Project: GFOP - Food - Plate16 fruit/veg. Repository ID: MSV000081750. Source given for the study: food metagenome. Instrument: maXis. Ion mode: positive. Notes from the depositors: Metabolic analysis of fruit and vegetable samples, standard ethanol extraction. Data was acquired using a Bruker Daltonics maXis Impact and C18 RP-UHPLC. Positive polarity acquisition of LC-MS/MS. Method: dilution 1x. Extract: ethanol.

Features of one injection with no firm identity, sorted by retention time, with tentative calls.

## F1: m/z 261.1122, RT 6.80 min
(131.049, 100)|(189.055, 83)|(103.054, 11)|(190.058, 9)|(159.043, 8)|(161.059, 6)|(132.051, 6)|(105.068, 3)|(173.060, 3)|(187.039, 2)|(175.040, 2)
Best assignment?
Tentatively Isomeranzin, COc1ccc2ccc(=O)oc2c1CC(=O)C(C)C or a related isomer (C15H16O4, [M+H]+). Likely class: Coumarins and derivatives. Estimated probability 0.56.
Ranked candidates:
13% Meranzin, COc1ccc2ccc(=O)oc2c1CC(O)C(C)(C)O as [M+H-H2O]+
9% Isomeranzin, COc1ccc2ccc(=O)oc2c1CC(=O)C(C)C as [M+H]+
8% Meranzin, COc1ccc2ccc(=O)oc2c1CC1OC1(C)C as [M+H]+
70% not listed
Fragment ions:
103.054: C8H7+
131.049: C9H7O+
159.043: C10H7O2+
161.059: C10H9O2+
189.055: C11H9O3+

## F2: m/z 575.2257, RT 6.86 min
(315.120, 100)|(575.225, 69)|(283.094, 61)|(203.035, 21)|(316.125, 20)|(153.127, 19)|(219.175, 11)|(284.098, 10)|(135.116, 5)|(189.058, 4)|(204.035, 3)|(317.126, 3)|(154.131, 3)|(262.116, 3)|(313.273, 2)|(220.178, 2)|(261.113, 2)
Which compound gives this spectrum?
Best ion formula, uncertain: C31H36NaO9+. Estimated probability 0.72.
Fragment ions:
153.127: C10H17O+
203.035: C11H7O4+
219.175: C15H23O+
283.094: C15H16NaO4+
315.120: C16H20NaO5+
575.225: precursor

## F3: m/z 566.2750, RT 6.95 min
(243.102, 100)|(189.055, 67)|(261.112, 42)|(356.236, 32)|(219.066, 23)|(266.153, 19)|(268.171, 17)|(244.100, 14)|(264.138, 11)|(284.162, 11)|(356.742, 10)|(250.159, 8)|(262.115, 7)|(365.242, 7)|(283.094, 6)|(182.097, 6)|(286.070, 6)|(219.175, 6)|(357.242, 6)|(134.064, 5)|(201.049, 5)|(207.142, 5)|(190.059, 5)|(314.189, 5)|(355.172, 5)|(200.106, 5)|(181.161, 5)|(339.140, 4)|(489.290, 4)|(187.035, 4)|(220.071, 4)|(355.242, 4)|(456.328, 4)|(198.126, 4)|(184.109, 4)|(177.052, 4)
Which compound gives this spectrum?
Tentative formulas, best first: C27H45NNaO8S+ 0.16.

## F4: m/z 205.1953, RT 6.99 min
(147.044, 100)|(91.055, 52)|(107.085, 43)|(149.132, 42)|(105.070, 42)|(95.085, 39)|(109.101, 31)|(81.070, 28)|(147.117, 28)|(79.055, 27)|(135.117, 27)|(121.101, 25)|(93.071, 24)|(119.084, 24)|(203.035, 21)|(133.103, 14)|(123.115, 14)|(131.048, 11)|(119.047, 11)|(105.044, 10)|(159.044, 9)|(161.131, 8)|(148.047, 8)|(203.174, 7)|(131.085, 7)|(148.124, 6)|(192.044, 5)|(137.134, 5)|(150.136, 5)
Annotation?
Best ion formula, uncertain: C15H25+. Estimated probability 0.51.
Fragment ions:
79.055: C6H7+
81.070: C6H9+
91.055: C7H7+
95.085: C7H11+
105.070: C8H9+
107.085: C8H11+
109.101: C8H13+
119.084: C9H11+
121.101: C9H13+
135.117: C10H15+
147.117: C11H15+
149.132: C11H17+

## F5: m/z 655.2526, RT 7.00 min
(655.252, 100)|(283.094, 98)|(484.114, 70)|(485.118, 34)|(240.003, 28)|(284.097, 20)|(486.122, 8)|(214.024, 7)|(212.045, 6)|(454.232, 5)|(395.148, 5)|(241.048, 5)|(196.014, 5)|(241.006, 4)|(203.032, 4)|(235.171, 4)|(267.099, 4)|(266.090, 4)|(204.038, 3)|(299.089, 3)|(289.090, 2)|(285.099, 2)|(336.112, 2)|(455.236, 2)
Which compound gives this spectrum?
Ion C36H40NaO10+, likely [M+Na]+ of C36H40O10; structure open. Estimated probability 0.80.
Ranked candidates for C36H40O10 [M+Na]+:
15% COc1ccc2ccc(=O)oc2c1CC1OC2(C=Cc3c(cc4occc4c3OCC=C(C)CCC(O)C(C)(C)O)O2)OC1(C)C (in silico)
85% not listed
Fragment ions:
241.048: C14H9O4+
283.094: C15H16NaO4+
395.148: C23H23O6+
484.114: C26H21NaO8+•
655.252: precursor

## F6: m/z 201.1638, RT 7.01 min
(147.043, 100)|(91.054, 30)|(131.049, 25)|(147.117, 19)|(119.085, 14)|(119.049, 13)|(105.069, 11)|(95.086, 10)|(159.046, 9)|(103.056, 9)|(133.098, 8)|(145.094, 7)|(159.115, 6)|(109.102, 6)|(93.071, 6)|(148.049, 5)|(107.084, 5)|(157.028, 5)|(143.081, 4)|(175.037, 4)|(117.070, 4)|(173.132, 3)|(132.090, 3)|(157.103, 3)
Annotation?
Ion formula C15H21+; adduct and structure open. This scan alone may not settle the call. Much of the strong signal is not assigned to this ion.

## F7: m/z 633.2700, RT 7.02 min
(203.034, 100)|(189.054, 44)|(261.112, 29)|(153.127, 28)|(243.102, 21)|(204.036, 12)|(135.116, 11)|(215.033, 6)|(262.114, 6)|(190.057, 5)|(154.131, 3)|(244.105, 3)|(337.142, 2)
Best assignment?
Best ion formula, uncertain: C36H41O10+. Estimated probability 0.61.
Ranked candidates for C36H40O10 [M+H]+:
13% COc1ccc2ccc(=O)oc2c1CC(O)C(C)(C)OC(CCC(C)=CCOc1c2ccoc2cc2oc(=O)ccc12)C(C)(C)O (in silico)
87% not listed
Fragment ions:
135.116: C10H15+
153.127: C10H17O+
189.054: C11H9O3+
203.034: C11H7O4+
215.033: C12H7O4+
243.102: C15H15O3+
261.112: C15H17O4+

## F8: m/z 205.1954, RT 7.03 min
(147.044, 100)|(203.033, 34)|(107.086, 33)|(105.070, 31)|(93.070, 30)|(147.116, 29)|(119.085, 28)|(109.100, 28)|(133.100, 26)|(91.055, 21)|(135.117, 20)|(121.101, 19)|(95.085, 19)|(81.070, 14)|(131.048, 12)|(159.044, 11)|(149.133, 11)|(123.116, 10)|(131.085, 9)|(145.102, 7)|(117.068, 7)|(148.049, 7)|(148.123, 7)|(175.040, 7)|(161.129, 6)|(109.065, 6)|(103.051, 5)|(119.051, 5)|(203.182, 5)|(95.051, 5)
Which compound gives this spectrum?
Best ion formula, uncertain: C15H25+. Estimated probability 0.51.
Fragment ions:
81.070: C6H9+
91.055: C7H7+
93.070: C7H9+
95.085: C7H11+
105.070: C8H9+
107.086: C8H11+
109.100: C8H13+
119.085: C9H11+
121.101: C9H13+
123.116: C9H15+
133.100: C10H13+
135.117: C10H15+
147.116: C11H15+
149.133: C11H17+

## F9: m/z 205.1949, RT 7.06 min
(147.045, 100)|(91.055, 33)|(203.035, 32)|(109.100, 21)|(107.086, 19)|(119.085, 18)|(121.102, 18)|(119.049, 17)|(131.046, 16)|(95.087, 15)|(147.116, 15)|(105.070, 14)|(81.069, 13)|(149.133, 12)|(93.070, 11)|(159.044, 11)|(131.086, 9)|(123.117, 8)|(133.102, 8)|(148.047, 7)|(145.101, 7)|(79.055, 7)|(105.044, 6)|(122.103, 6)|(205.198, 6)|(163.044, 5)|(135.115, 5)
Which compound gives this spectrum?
Best ion formula, uncertain: C15H25+.

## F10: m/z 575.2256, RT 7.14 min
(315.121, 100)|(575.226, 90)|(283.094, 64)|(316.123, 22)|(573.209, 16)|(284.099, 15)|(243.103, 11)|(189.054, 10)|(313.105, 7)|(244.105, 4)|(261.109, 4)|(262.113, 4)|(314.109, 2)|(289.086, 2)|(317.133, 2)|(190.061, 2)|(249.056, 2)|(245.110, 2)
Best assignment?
Best ion formula, uncertain: C31H36NaO9+. Estimated probability 0.72.
Fragment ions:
189.054: C11H9O3+
283.094: C15H16NaO4+
313.105: C18H17O5+
315.121: C16H20NaO5+
575.226: precursor

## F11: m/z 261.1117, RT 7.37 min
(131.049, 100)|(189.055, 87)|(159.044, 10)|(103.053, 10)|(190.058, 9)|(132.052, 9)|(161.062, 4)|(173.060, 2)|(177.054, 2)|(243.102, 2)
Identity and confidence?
Tentatively Isomeranzin, COc1ccc2ccc(=O)oc2c1CC(=O)C(C)C or a related isomer (C15H16O4, [M+H]+). Likely class: Coumarins and derivatives. Estimated probability 0.56.
Ranked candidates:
13% Meranzin, COc1ccc2ccc(=O)oc2c1CC(O)C(C)(C)O as [M+H-H2O]+
9% Isomeranzin, COc1ccc2ccc(=O)oc2c1CC(=O)C(C)C as [M+H]+
8% Meranzin, COc1ccc2ccc(=O)oc2c1CC1OC1(C)C as [M+H]+
70% not listed
Fragment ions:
103.053: C8H7+
131.049: C9H7O+
159.044: C10H7O2+
189.055: C11H9O3+

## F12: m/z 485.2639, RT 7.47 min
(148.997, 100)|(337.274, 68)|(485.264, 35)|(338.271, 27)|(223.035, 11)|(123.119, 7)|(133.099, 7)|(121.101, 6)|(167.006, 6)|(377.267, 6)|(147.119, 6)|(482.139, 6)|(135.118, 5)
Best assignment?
Tentatively CCCCCC=CCC=CCCCCCCCC(=O)OCC(O)COP(=O)(O)OCC or a related isomer (C23H43O7P, [M+Na]+). Likely class: Glycerophospholipids. Estimated probability 0.52.
Ranked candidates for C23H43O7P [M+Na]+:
35% CCCCCC=CCC=CCCCCCCCC(=O)OCC(O)COP(=O)(O)OCC
7% CCCCCC=CCC=CCCCCCCCC(=O)OCC(O)COP(=O)(OC)OC (in silico)
58% not listed
Fragment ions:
121.101: C9H13+
148.997: C2H7NaO4P+
337.274: C21H37O3+
485.264: precursor

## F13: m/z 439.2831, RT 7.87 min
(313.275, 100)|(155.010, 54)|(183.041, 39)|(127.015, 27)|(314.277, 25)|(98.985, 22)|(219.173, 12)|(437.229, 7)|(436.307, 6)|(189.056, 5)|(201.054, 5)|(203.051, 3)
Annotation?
Ion formula C21H44O7P+; adduct and structure open. Likely class: Glycerophospholipids. Estimated probability 1.00.
Fragment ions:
98.985: H4O4P+
127.015: C2H8O4P+
155.010: C3H8O5P+
183.041: C5H12O5P+

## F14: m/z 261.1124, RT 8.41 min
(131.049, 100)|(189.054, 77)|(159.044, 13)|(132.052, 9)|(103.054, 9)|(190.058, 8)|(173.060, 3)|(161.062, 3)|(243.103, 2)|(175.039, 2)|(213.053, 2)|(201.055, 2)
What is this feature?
Tentatively Isomeranzin, COc1ccc2ccc(=O)oc2c1CC(=O)C(C)C or a related isomer (C15H16O4, [M+H]+). Likely class: Coumarins and derivatives. Estimated probability 0.56.
Ranked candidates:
13% Meranzin, COc1ccc2ccc(=O)oc2c1CC(O)C(C)(C)O as [M+H-H2O]+
9% Isomeranzin, COc1ccc2ccc(=O)oc2c1CC(=O)C(C)C as [M+H]+
8% Meranzin, COc1ccc2ccc(=O)oc2c1CC1OC1(C)C as [M+H]+
70% not listed
Fragment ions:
103.054: C8H7+
131.049: C9H7O+
159.044: C10H7O2+
189.054: C11H9O3+

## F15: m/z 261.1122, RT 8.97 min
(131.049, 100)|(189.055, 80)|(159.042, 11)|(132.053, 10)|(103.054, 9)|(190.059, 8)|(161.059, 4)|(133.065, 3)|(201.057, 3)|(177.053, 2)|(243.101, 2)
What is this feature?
Tentatively Isomeranzin, COc1ccc2ccc(=O)oc2c1CC(=O)C(C)C or a related isomer (C15H16O4, [M+H]+). Likely class: Coumarins and derivatives. Estimated probability 0.56.
Ranked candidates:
13% Meranzin, COc1ccc2ccc(=O)oc2c1CC(O)C(C)(C)O as [M+H-H2O]+
9% Isomeranzin, COc1ccc2ccc(=O)oc2c1CC(=O)C(C)C as [M+H]+
8% Meranzin, COc1ccc2ccc(=O)oc2c1CC1OC1(C)C as [M+H]+
70% not listed
Fragment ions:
103.054: C8H7+
131.049: C9H7O+
161.059: C10H9O2+
189.055: C11H9O3+

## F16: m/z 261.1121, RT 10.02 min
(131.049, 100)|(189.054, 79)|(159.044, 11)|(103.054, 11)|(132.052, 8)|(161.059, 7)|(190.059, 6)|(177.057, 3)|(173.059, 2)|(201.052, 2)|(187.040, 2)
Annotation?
Tentatively Isomeranzin, COc1ccc2ccc(=O)oc2c1CC(=O)C(C)C or a related isomer (C15H16O4, [M+H]+). Likely class: Coumarins and derivatives. Estimated probability 0.56.
Ranked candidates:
13% Meranzin, COc1ccc2ccc(=O)oc2c1CC(O)C(C)(C)O as [M+H-H2O]+
9% Isomeranzin, COc1ccc2ccc(=O)oc2c1CC(=O)C(C)C as [M+H]+
8% Meranzin, COc1ccc2ccc(=O)oc2c1CC1OC1(C)C as [M+H]+
70% not listed
Fragment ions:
103.054: C8H7+
131.049: C9H7O+
159.044: C10H7O2+
161.059: C10H9O2+
189.054: C11H9O3+
